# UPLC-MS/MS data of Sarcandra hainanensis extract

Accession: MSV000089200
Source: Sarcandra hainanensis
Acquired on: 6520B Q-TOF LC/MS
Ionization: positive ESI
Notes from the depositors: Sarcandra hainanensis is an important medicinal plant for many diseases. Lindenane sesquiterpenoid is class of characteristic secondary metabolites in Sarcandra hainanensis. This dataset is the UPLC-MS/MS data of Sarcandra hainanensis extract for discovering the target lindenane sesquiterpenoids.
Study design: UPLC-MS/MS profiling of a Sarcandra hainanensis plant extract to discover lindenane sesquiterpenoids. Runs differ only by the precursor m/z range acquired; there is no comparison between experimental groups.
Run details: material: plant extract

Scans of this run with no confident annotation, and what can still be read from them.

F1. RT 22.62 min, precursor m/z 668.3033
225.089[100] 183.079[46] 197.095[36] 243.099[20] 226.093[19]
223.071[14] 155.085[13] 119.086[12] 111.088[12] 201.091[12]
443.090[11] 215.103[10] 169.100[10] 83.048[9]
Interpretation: C36H46NO11+; most likely C36H42O11 as [M+NH4]+. No structure assigned. Likely class: Prenol lipids.
Assigned peaks: 83.048 C5H7O+ | 155.085 C12H11+ | 169.100 C13H13+ | 183.079 C13H11O+ | 197.095 C14H13O+ | 201.091 C13H13O2+ | 243.099 C15H15O3+

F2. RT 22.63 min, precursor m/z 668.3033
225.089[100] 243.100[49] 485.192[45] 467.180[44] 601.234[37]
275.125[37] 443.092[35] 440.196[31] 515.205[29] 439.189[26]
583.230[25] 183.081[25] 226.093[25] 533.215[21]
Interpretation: Tentative composition C36H46NO11+. Likely class: Prenol lipids. A better scan would help confirm this.
Assigned peaks: 183.081 C13H11O+ | 243.100 C15H15O3+ | 275.125 C16H19O4+ | 440.196 C29H28O4+• | 443.092 C22H19O10+ | 467.180 C22H29NO10+• | 533.215 C31H33O8+ | 583.230 C35H35O8+

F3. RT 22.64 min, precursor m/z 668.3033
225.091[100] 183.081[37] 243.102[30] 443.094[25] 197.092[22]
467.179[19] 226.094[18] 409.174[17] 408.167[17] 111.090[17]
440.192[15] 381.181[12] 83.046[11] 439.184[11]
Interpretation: C36H46NO11+; most likely C36H42O11 as [M+NH4]+. No structure assigned. Likely class: Prenol lipids.
Assigned peaks: 243.102 C15H15O3+ | 381.181 C27H25O2+ | 439.184 C21H29NO9+• | 440.192 C21H30NO9+ | 443.094 C22H19O10+ | 467.179 C22H29NO10+•

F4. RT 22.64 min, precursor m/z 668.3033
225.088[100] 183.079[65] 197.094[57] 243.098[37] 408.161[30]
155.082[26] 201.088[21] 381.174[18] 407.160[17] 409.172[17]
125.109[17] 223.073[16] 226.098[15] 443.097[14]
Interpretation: Tentative composition C36H46NO11+. Likely class: Prenol lipids. A better scan would help confirm this.
Assigned peaks: 183.079 C13H11O+ | 197.094 C14H13O+ | 223.073 C15H11O2+ | 226.098 C15H14O2+• | 381.174 C16H29O10+ | 408.161 C20H26NO8+ | 409.172 C20H27NO8+• | 443.097 C22H19O10+

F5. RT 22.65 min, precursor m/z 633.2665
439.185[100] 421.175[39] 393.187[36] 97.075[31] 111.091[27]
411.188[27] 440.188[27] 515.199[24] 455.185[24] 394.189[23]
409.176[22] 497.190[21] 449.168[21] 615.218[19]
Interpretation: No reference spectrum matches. Formula: undetermined. Small ions: 111.091 C6H11N2+, 97.075 C5H9N2+.

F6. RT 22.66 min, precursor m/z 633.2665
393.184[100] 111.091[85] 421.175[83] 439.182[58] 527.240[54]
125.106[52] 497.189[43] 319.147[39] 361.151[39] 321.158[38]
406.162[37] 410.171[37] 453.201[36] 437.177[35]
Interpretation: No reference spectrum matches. Formula: undetermined. Precursor loses C6H12O6 to 453.201. Small ions: 111.091 C6H11N2+.

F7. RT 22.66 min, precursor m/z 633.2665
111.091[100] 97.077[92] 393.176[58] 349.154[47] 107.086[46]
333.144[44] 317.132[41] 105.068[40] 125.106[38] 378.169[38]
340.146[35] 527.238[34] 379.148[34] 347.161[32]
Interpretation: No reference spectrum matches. Formula: undetermined. Small ions: 107.086 C8H11+, 97.077 C5H9N2+.

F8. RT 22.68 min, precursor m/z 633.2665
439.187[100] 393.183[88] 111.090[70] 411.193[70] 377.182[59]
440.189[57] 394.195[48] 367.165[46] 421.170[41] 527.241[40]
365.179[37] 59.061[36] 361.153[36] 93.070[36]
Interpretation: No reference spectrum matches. Formula: undetermined. Small ions: 93.070 C7H9+, 59.061 C2H7N2+.

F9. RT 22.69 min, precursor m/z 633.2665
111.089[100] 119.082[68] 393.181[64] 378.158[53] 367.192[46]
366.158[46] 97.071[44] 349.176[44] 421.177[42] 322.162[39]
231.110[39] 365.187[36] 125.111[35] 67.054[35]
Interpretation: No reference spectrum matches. Formula: undetermined. Small ions: 67.054 C5H7+.

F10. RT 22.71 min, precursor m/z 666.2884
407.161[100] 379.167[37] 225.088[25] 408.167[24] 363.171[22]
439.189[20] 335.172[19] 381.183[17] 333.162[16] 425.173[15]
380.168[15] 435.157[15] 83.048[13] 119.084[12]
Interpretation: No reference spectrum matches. Formula: undetermined.

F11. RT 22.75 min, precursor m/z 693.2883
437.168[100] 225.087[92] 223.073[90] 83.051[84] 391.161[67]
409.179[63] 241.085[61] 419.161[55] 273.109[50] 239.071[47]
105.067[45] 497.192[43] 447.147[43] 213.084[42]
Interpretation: Tentative composition C38H45O12+.

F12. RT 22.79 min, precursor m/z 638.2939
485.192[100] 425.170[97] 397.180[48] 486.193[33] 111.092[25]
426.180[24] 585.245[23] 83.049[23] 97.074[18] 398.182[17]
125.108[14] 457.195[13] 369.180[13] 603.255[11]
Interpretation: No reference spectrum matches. Formula: undetermined. Precursor loses H2O + NH3 to 603.255. Small ions: 125.108 C7H13N2+, 111.092 C6H11N2+.

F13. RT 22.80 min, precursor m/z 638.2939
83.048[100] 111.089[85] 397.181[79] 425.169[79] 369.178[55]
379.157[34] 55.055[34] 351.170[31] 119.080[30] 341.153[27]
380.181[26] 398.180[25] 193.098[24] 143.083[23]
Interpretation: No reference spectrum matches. Formula: undetermined.

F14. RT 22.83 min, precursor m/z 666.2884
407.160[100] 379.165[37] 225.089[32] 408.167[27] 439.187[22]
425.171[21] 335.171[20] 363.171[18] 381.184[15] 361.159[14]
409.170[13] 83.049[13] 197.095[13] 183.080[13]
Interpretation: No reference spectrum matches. Formula: undetermined. Small ions: 83.049 C5H7O+.

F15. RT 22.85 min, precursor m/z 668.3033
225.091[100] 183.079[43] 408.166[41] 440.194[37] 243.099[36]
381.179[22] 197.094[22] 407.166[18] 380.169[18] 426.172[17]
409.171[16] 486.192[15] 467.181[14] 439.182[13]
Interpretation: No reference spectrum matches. Formula: undetermined.

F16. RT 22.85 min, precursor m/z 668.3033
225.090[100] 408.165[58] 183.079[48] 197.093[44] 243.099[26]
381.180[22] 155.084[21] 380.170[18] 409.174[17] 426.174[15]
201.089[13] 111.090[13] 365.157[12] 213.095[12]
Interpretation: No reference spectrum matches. Formula: undetermined.

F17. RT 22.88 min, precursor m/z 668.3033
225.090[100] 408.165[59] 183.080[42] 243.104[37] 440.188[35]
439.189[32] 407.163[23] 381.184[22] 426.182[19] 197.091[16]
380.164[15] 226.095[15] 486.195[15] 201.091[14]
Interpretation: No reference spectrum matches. Formula: undetermined.

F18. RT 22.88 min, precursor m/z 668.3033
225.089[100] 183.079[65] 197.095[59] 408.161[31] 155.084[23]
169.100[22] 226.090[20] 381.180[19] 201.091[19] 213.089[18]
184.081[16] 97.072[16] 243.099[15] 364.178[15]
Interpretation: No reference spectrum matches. Formula: undetermined. Small ions: 169.100 C13H13+.

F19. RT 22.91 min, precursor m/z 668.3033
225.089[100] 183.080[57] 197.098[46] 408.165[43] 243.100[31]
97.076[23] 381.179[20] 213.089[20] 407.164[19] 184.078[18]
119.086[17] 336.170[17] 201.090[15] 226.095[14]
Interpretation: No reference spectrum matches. Formula: undetermined. Small ions: 119.086 C9H11+, 97.076 C5H9N2+.

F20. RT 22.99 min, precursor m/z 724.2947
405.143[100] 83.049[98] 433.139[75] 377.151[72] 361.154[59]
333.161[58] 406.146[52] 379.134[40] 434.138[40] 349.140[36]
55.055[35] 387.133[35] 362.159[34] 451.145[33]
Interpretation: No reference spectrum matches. Ranked ion formulas (unconfirmed): C31H50NO18+, score 0.08.

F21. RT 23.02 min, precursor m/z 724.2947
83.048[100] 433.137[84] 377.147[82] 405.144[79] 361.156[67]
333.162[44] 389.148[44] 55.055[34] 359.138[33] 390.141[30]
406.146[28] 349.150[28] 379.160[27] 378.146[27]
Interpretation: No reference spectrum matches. Ranked ion formulas (unconfirmed): C38H46NO13+, score 0.11; C31H50NO18+, score 0.08. Small ions: 55.055 C4H7+.

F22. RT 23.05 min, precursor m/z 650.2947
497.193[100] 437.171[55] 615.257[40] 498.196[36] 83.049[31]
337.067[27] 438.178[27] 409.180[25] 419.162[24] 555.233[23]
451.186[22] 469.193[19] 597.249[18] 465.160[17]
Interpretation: C36H44NO10+; most likely C36H40O10 as [M+NH4]+. No structure assigned. Likely class: Prenol lipids.
Assigned peaks: 83.049 C5H7O+ | 337.067 C19H13O6+ | 409.180 C28H25O3+ | 438.178 C29H26O4+• | 465.160 C22H27NO10+• | 469.193 C22H31NO10+• | 555.233 C34H35O7+ | 597.249 C36H37O8+ | 615.257 C36H39O9+

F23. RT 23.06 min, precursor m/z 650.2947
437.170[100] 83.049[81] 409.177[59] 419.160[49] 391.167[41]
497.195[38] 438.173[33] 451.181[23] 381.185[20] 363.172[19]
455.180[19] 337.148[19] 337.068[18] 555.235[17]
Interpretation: Composition C36H44NO10+; not identified further. A better scan would help confirm this.

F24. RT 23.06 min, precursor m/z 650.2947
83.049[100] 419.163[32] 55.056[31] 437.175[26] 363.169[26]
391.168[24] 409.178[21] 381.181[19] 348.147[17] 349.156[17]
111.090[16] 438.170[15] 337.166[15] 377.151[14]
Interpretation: C36H44NO10+; most likely C36H40O10 as [M+NH4]+. No structure assigned. A better scan would help confirm this.
Assigned peaks: 83.049 C5H7O+ | 337.166 C21H23NO3+• | 348.147 C26H20O+• | 349.156 C26H21O+ | 381.181 C27H25O2+ | 409.178 C28H25O3+

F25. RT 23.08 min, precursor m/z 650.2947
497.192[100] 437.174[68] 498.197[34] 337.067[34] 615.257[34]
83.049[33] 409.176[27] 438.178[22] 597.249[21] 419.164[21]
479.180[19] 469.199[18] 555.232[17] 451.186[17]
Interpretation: C36H44NO10+; most likely C36H40O10 as [M+NH4]+. No structure assigned.

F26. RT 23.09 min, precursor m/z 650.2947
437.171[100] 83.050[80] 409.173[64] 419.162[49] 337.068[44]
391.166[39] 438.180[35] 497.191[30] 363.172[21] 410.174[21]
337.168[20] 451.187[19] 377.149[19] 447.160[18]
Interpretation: Composition C36H44NO10+; not identified further. A better scan would help confirm this.
Assigned peaks: 83.050 C5H7O+ | 337.068 C19H13O6+ | 337.168 C21H23NO3+• | 363.172 C27H23O+ | 409.173 C20H27NO8+• | 438.180 C29H26O4+• | 447.160 C23H27O9+

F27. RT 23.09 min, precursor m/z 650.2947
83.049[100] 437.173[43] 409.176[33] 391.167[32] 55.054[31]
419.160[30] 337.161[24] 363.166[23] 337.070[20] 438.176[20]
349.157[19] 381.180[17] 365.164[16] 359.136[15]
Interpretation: Composition C36H44NO10+; not identified further. A better scan would help confirm this.
Assigned peaks: 55.054 C4H7+ | 83.049 C5H7O+ | 337.070 C19H13O6+ | 337.161 C18H25O6+ | 349.157 C26H21O+ | 359.136 C19H21NO6+• | 363.166 C19H25NO6+• | 409.176 C28H25O3+

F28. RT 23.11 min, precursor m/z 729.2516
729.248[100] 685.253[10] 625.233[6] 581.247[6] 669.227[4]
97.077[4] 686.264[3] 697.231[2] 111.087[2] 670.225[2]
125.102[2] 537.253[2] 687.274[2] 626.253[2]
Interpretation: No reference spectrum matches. Formula: undetermined. Precursor loses C2H4O2 to 669.227. Small ions: 97.077 C5H9N2+.

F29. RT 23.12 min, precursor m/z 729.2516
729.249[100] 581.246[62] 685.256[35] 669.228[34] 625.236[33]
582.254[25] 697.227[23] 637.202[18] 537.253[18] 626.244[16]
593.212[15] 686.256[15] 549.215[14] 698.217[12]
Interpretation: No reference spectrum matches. Formula: undetermined. Precursor loses CH4O to 697.227, C2H4O2 to 669.228.
